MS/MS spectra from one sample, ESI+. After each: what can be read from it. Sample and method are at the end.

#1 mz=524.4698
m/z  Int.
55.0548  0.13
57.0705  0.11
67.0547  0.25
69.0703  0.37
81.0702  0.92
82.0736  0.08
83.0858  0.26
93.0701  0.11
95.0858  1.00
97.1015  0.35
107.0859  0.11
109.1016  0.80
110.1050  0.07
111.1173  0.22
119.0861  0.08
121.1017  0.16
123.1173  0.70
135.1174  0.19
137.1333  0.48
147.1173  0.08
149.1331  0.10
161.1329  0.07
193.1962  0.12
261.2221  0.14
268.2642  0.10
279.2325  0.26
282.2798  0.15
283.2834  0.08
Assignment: Candidate ion formulas, none certain: C32H62NO4+ (score 0.61, explains 100%). Assuming C32H62NO4+: fragments: 282.2798 C18H36NO+, 279.2325 C18H31O2+, 268.2642 C17H34NO+, 261.2221 C18H29O+, 193.1962 C14H25+, 161.1329 C12H17+, 149.1331 C11H17+, 147.1173 C11H15+, 137.1333 C10H17+, 123.1173 C9H15+, 119.0861 C9H11+, 111.1173 C8H15+, 109.1016 C8H13+, 107.0859 C8H11+, 97.1015 C7H13+, 95.0858 C7H11+, 93.0701 C7H9+, 83.0858 C6H11+, 81.0702 C6H9+, 69.0703 C5H9+, 67.0547 C5H7+, 57.0705 C4H9+, 55.0548 C4H7+. tR 365 s.

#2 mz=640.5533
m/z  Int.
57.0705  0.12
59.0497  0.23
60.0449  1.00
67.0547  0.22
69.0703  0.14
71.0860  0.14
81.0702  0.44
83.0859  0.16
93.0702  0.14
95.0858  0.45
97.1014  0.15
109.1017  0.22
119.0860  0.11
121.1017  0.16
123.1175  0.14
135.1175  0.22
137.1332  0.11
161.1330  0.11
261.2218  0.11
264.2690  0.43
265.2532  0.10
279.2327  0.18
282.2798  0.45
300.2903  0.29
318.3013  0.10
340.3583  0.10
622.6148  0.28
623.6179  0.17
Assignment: Candidate ion formulas, none certain: C38H74NO6+ (score 0.60, explains 91%). Assuming C38H74NO6+: assigned ions: 340.3583 C22H46NO+, 318.3013 C18H40NO3+, 300.2903 C18H38NO2+, 282.2798 C18H36NO+, 279.2327 C18H31O2+, 265.2532 C18H33O+, 264.2690 C18H34N+, 261.2218 C18H29O+, 161.1330 C12H17+, 137.1332 C10H17+, 123.1175 C9H15+, 119.0860 C9H11+, 109.1017 C8H13+, 97.1014 C7H13+, 95.0858 C7H11+, 93.0702 C7H9+, 83.0859 C6H11+, 81.0702 C6H9+, 71.0860 C5H11+, 69.0703 C5H9+, 67.0547 C5H7+, 59.0497 C3H7O+, 57.0705 C4H9+. tR 366 s.

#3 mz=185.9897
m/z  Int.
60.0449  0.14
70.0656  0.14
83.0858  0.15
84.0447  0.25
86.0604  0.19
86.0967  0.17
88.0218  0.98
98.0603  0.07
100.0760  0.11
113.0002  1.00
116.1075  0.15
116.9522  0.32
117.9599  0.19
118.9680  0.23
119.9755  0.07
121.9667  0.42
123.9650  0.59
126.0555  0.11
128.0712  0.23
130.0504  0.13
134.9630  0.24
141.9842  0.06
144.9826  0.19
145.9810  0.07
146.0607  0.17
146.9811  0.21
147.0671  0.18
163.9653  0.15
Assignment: Unassigned. tR 367 s.

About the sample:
Sample origin: Mus musculus
Acquired on: Q-Exactive
Sample: material: feces
Study: assorted dataset
